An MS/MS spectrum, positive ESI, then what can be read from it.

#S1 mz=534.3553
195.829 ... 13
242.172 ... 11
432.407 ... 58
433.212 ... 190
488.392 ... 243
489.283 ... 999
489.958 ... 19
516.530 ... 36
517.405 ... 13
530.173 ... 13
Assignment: Formula candidates: C25H54NNaO7P+ 0.23. RT 16.2 min.

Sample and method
Sample origin: Homo sapiens
Mass spectrometer: LTQ Orbitrap Velos
Study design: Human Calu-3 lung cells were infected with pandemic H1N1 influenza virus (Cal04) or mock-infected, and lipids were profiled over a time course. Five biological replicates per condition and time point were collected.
Sample metadata: material: cultured lung cells, lipid extract; method: lipidomics LC-MS/MS, positive mode, C18 column, LTQ Orbitrap Velos; treatment: mock infection; time: 48 h; extract: MPLEx chloroform/methanol, organic phase (lipids); strain: Calu-3
Data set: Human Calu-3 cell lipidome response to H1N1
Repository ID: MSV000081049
